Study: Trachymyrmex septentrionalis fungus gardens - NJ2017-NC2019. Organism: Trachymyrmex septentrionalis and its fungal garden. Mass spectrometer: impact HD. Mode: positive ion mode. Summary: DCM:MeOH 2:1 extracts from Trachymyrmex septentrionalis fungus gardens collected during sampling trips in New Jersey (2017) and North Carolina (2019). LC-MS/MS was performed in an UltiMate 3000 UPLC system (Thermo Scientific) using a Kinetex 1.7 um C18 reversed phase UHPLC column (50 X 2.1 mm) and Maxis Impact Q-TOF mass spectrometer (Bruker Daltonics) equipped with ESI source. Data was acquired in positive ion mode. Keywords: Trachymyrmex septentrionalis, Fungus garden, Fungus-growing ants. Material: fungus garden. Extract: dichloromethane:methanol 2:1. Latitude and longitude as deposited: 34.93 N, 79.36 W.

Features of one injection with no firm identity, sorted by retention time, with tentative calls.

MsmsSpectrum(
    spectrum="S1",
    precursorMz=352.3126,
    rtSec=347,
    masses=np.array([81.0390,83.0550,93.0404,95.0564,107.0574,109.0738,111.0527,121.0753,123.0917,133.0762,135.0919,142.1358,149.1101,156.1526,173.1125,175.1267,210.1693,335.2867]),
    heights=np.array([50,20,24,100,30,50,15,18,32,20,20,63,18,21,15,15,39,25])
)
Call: Small ions: 135.0919 C8H11N2+, 123.0917 C7H11N2+. Formula: undetermined. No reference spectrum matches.

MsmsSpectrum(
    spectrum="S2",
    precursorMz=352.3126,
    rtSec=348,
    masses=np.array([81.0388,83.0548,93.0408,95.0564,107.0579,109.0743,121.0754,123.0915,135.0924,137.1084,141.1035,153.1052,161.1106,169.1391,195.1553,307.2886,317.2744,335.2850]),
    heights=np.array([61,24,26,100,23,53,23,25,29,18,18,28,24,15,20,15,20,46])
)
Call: Losses from the precursor: NH3 to 335.2850, H2O + NH3 to 317.2744. Small ions: 123.0915 C7H11N2+. Formula: undetermined. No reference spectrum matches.

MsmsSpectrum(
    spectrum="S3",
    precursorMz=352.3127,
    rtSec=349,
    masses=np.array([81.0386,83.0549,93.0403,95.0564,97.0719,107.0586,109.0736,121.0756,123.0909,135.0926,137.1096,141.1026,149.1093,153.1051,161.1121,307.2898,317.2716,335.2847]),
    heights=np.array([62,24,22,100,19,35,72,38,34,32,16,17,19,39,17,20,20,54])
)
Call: Losses from the precursor: NH3 to 335.2847, CH3NO to 307.2898. Small ions: 141.1026 C7H13N2O+, 121.0756 C7H9N2+. Formula: undetermined. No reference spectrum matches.

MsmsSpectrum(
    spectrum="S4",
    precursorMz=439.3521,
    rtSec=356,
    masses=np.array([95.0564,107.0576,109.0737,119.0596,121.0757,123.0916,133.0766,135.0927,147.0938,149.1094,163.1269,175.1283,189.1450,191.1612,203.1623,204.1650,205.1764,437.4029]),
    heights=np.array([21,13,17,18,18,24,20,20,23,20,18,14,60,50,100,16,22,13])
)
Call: Small ions: 123.0916 C7H11N2+, 121.0757 C7H9N2+. Formula: undetermined. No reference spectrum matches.

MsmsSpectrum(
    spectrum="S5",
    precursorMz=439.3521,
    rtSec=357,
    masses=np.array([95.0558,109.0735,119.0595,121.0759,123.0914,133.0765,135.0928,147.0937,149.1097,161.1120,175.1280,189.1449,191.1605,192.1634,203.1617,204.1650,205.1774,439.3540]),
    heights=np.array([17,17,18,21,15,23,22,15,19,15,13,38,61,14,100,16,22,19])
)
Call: Small ions: 123.0914 C7H11N2+, 121.0759 C7H9N2+. Formula: undetermined. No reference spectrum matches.

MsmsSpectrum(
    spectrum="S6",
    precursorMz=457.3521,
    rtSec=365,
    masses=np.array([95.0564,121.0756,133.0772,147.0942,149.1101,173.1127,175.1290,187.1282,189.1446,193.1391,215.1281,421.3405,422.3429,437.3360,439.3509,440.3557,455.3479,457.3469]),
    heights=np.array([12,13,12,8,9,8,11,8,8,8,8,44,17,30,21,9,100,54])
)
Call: Small ions: 121.0756 C7H9N2+. Formula: undetermined. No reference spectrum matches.

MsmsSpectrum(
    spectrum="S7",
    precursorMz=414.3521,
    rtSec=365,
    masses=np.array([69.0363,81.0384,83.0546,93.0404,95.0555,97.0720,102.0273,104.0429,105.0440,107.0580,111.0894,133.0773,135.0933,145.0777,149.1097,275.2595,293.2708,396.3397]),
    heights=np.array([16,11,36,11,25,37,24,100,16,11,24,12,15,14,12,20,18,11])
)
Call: Losses from the precursor: H2O to 396.3397. Formula: undetermined. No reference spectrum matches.

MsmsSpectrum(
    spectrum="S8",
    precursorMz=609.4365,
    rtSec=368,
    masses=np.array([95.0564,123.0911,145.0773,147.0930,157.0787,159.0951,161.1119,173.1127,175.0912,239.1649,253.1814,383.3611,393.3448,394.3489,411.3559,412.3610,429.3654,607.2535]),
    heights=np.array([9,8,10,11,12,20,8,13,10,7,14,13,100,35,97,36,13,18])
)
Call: Tentative composition C35H61O8+. Another ion of the same compound would help confirm this. Much of the strong signal is not assigned to this ion.

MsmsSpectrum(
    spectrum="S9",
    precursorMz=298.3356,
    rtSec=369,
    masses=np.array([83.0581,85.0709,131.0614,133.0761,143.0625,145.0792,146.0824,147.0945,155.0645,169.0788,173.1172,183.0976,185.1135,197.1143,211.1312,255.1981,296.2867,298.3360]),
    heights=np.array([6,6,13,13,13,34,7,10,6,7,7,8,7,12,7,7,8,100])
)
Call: Formula: undetermined. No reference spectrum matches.

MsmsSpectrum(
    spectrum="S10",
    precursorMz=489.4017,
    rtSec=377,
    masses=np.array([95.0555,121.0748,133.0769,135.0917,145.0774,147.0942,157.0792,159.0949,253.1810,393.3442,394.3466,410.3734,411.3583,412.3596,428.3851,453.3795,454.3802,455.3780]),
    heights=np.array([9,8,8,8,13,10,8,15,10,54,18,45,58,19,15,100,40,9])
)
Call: Losses from the precursor: 2 H2O to 453.3795. Tentative formulas, best first: C25H53N4O5+ (score 0.56, explains 44%). The first would be C25H52N4O5 as [M+H]+. Assuming C25H53N4O5+: assigned ions: 453.3795 C25H49N4O3+, 428.3851 C24H50N3O3+, 411.3583 C24H47N2O3+, 410.3734 C24H48N3O2+, 393.3442 C19H45N4O4+, 135.0917 C8H11N2+. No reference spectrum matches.

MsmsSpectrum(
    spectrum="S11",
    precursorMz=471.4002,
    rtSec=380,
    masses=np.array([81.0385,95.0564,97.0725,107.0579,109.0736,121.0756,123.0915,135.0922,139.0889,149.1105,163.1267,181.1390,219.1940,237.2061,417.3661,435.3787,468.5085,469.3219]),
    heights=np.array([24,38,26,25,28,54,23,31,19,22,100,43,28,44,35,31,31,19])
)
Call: Losses from the precursor: 2 H2O to 435.3787. Small ions: 123.0915 C7H11N2+, 121.0756 C7H9N2+. Formula: undetermined. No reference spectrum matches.

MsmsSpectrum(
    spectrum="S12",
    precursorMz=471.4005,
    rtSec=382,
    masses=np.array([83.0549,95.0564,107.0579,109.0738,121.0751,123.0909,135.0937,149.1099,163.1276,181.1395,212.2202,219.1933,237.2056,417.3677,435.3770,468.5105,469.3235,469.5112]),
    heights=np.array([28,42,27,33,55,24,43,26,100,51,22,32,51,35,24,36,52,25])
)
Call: Losses from the precursor: 3 H2O to 417.3677. Formula: undetermined. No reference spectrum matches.

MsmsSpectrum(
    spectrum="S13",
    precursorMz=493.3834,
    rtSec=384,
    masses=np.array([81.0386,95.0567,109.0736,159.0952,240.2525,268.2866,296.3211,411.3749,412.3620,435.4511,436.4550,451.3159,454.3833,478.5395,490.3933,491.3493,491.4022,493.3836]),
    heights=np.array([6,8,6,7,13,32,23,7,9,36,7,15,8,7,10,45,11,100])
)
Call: Formula: undetermined. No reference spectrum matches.

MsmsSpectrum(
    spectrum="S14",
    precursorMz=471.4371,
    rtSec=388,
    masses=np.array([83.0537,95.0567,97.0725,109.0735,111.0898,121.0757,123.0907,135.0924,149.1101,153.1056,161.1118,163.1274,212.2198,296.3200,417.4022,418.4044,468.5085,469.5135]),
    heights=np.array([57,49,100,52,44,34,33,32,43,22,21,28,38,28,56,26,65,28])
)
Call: Small ions: 121.0757 C7H9N2+. Formula: undetermined. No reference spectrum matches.

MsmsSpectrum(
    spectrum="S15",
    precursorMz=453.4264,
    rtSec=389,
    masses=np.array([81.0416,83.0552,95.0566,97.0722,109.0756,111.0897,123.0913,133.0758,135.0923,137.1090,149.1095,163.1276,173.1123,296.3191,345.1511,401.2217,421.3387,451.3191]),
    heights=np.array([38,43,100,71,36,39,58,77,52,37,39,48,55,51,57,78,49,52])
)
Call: Small ions: 123.0913 C7H11N2+, 109.0756 C6H9N2+. Formula: undetermined. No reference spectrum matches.
